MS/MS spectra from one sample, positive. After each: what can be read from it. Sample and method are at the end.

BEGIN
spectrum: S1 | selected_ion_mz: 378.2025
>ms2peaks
378.1987  5
376.1919  7
312.1929  9 [C15H26N3O4+ (loss of C4H2O)]
279.1330  18 [C14H19N2O4+ (loss of C5H9NO)]
264.1423  5
263.1389  34 [C14H19N2O3+ (loss of C5H9NO2)]
236.1457  11
235.1442  84 [C13H19N2O2+ (loss of C6H9NO3)]
137.0783  7
136.0755  100 [C8H10NO+]
119.0492  5 [C8H7O+]
117.0721  5
116.0701  77 [C5H10NO2+]
86.0954  6
END
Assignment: [M+H]+ of C19H27N3O5; a weak lead is Tyr-Val-Pro, CC(C)C(NC(=O)C(N)Cc1ccc(O)cc1)C(=O)N1CCCC1C(=O)O or something close to it. Likely class: Carboxylic acids and derivatives. (p = 0.69). Retention time: 1.3 min.
Structure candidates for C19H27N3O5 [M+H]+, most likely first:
Tyr-Val-Pro, CC(C)C(NC(=O)C(N)Cc1ccc(O)cc1)C(=O)N1CCCC1C(=O)O, p=69%
Val-Tyr-Pro, CC(C)C(N)C(=O)NC(Cc1ccc(O)cc1)C(=O)N1CCCC1C(=O)O, p=12%
other, p=19%

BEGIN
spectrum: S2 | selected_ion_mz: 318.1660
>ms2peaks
318.1642  10 [C13H24N3O6+ precursor]
300.1704  17
286.1663  100
255.1133  23
244.1657  54 [C11H22N3O3+ (loss of C2H2O3)]
244.1301  30 [C10H18N3O4+ (loss of C3H6O2)]
227.1110  15
199.1159  29
181.0985  8 [C9H13N2O2+ (loss of C4H11NO4)]
147.1124  11 [C6H15N2O2+ (loss of C7H9NO4)]
147.0776  8 [C5H11N2O3+ (loss of C8H13NO3)]
136.0757  47 [C8H10NO+ (loss of C5H14N2O5)]
129.1022  34 [C6H13N2O+ (loss of C7H11NO5)]
84.0805  30 [C5H10N+]
END
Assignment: Best ion formula, uncertain: C13H24N3O6+. The call may need more than this one scan. (p = 0.59). Retention time: 1.3 min.
Structure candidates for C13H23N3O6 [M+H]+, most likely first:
CC(N)C(=O)NC(CCC(=O)NC(C(=O)O)C(C)C)C(=O)O (in silico), p=11%
Ala-Glu-Val, CC(N)C(=O)NC(CCC(=O)O)C(=O)NC(C(=O)O)C(C)C, p=3%
other, p=86%

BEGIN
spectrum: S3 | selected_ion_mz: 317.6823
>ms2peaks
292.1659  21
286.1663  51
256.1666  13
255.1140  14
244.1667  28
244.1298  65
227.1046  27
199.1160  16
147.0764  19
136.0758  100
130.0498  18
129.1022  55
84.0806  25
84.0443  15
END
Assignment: Fragments with one fitting formula: 84.0806 C5H10N+, 84.0443 C4H6NO+. No confident formula. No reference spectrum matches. Retention time: 1.4 min.

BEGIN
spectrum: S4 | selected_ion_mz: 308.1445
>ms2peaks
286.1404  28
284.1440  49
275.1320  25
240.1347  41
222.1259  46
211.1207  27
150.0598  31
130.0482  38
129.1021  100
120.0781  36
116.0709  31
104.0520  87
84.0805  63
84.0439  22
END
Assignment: Fragments with one fitting formula: 116.0709 C5H10NO2+, 84.0805 C5H10N+, 84.0439 C4H6NO+. No confident formula. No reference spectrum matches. Retention time: 1.4 min.

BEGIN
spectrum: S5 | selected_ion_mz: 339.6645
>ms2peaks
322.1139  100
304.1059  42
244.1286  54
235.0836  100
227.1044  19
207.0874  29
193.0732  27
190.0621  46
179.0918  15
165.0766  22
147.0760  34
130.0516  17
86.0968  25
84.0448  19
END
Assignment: Fragments with one fitting formula: 86.0968 C5H12N+, 84.0448 C4H6NO+. No confident formula. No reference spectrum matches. Retention time: 1.5 min.

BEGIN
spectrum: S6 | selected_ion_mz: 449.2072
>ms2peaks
334.1447  17 [C13H24N3O5S+ (loss of C5H9NO2)]
318.1652  24
317.1372  11
316.1333  88 [C13H22N3O4S+ (loss of C5H11NO3)]
248.1153  13
247.1117  100 [C10H19N2O3S+]
203.1031  71 [C8H15N2O4+]
185.0926  72 [C8H13N2O3+]
175.1075  26 [C7H15N2O3+]
157.0976  11 [C7H13N2O2+]
141.0656  10 [C6H9N2O2+]
130.0862  29 [C6H12NO2+]
116.0703  64 [C5H10NO2+]
104.0527  100 [C4H10NS+]
END
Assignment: [M+H]+ of C18H32N4O7S; probably CSCCC(NC(=O)C(NC(=O)C(N)C(C)O)C(C)O)C(=O)N1CCCC1C(=O)O or a near isomer. Likely class: Carboxylic acids and derivatives. (p = 0.78). Retention time: 1.5 min.
Structure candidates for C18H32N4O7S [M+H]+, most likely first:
CSCCC(NC(=O)C(NC(=O)C(N)C(C)O)C(C)O)C(=O)N1CCCC1C(=O)O, p=78%
other, p=22%

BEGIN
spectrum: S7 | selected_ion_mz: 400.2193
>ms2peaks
383.1948  13 [C17H27N4O6+ (loss of NH3)]
271.1114  10
270.1085  100 [C11H16N3O5+ (loss of C6H14N2O)]
217.1180  13 [C9H17N2O4+ (loss of C8H13N3O2)]
201.0866  40 [C8H13N2O4+ (loss of C9H17N3O2)]
199.0698  15 [C6H9N5O3+•]
187.1084  14 [C8H15N2O3+]
183.1130  9 [C9H15N2O2+]
181.0613  15 [C8H9N2O3+]
173.0920  42 [C7H13N2O3+]
155.1158  15
102.0546  27 [C4H8NO2+]
86.0957  30 [C5H12N+]
84.0444  9 [C4H6NO+]
END
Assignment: Likely formula C17H29N5O6 ([M+H]+, ion C17H30N5O6+). (p = 0.85). Retention time: 1.6 min.

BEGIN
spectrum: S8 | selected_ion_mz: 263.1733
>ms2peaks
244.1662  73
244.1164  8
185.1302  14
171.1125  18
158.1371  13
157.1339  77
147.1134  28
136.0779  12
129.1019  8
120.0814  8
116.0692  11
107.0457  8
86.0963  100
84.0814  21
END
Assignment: Fragments with one fitting formula: 86.0963 C5H12N+, 84.0814 C5H10N+. No confident formula. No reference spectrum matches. Retention time: 1.6 min.

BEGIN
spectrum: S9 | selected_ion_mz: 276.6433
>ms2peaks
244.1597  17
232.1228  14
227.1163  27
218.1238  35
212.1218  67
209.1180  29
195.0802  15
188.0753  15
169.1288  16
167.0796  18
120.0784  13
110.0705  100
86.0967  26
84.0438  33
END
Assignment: No confident formula. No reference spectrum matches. Retention time: 1.6 min.

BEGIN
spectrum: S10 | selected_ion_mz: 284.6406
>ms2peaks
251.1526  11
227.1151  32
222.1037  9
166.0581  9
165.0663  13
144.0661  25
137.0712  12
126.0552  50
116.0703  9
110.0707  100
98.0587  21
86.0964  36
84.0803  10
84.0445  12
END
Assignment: Fragments with one fitting formula: 84.0803 C5H10N+, 84.0445 C4H6NO+. No confident formula. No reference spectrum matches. Retention time: 1.6 min.

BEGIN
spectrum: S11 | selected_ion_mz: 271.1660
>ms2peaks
271.1667  85 [C13H23N2O4+ precursor]
225.1596  10 [C12H21N2O2+ (loss of CH2O2)]
199.0654  6
174.1134  17 [C8H16NO3+ (loss of C5H7NO)]
156.0733  7
130.0868  7 [C6H12NO2+ (loss of C7H11NO2)]
120.0791  14
116.0700  6 [C5H10NO2+ (loss of C8H13NO2)]
113.0752  8
112.0760  100 [C6H10NO+ (loss of C7H13NO3)]
110.0705  9
86.0955  10 [C5H12N+ (loss of C8H11NO4)]
84.0831  11
84.0432  6
END
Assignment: Likely formula C13H22N2O4 ([M+H]+, ion C13H23N2O4+). Likely class: Carboxylic acids and derivatives. (p = 0.83). Retention time: 1.6 min.

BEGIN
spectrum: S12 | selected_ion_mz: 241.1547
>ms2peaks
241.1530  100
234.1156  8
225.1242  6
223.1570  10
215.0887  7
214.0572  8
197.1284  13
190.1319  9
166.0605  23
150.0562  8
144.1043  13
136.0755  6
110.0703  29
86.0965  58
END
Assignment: Fragments with one fitting formula: 86.0965 C5H12N+. No confident formula. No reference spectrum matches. Retention time: 1.6 min.

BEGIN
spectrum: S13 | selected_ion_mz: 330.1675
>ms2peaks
313.1603  15
312.1560  100 [C14H22N3O5+ (loss of H2O)]
266.1556  12
211.1073  83 [C10H15N2O3+ (loss of C4H9NO3)]
195.1476  18
187.1407  36
185.1276  21 [C9H17N2O2+ (loss of C5H7NO4)]
147.1127  14 [C6H15N2O2+ (loss of C8H9NO4)]
141.1033  61 [C7H13N2O+ (loss of C7H11NO5)]
120.0673  35 [C7H8N2+•]
113.1067  12 [C6H13N2+]
96.0792  13
86.0955  48 [C5H12N+]
85.0413  23
END
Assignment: Best ion formula, uncertain: C14H24N3O6+. This scan alone may not settle the call. (p = 0.73). Retention time: 1.7 min.

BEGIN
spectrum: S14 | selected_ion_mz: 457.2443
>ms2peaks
361.6888  10
361.1871  22 [C18H25N4O4+ (loss of C6H8O)]
360.6880  48
262.1244  15
261.1236  100 [C14H17N2O3+ (loss of C10H16N2O2)]
197.1285  79 [C10H17N2O2+]
155.0809  10 [C7H11N2O2+]
154.0750  7
136.0760  23 [C8H10NO+]
129.1019  7 [C6H13N2O+]
110.0693  9
107.0490  10 [C7H7O+]
86.0965  7 [C5H12N+]
84.0800  8 [C5H10N+]
END
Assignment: [M+H]+ of C24H32N4O5; a weak lead is Mabetailiamide, CC(C)C1NC(=O)C2CCCN2C(=O)C(Cc2ccc(O)cc2)NC(=O)C2CCCN2C1=O or something close to it. Likely class: Carboxylic acids and derivatives. (p = 0.53). Retention time: 1.7 min.
Structure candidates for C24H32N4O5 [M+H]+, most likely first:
Mabetailiamide, CC(C)C1NC(=O)C2CCCN2C(=O)C(Cc2ccc(O)cc2)NC(=O)C2CCCN2C1=O, p=53%
other, p=47%

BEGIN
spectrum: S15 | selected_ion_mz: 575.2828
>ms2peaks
575.2801  100 [C27H39N6O8+ precursor]
428.2148  38 [C18H30N5O7+ (loss of C9H9NO)]
332.1592  13
331.1606  50 [C13H23N4O6+]
245.1275  41
244.1285  25 [C10H18N3O4+]
226.1172  16
217.1326  24
201.1253  9 [C12H15N3+•]
188.1116  23
187.1076  43 [C8H15N2O3+]
130.0502  9 [C5H8NO3+]
120.0803  29 [C8H10N+]
86.0958  10 [C5H12N+]
END
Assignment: Likely formula C27H38N6O8 ([M+H]+, ion C27H39N6O8+). (p = 0.83). Retention time: 1.7 min.
Structure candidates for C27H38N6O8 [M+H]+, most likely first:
NC(=O)CCC(NC(=O)C1CCCN1C(=O)C1CCCN1C(=O)C(N)Cc1ccccc1)C(=O)NC(CO)C(=O)O, p=18%
CC(NC(=O)C1CCCN1C(=O)CNC(=O)C(CO)NC(=O)C1CCCN1C(=O)C(N)Cc1ccccc1)C(=O)O (in silico), p=4%
other, p=78%

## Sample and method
Source: Escherichia coli
Acquired on: maXis 4G
Preparation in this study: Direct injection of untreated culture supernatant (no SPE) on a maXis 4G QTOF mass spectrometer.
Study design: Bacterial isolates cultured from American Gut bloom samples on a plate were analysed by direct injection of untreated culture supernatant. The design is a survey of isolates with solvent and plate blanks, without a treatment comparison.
Material: culture supernatant
Setting: American Gut bloom isolates
Extract: untreated, no SPE
Method: direct injection, maXis 4G
Dataset: AMG Bloom Attack untreated supernatant
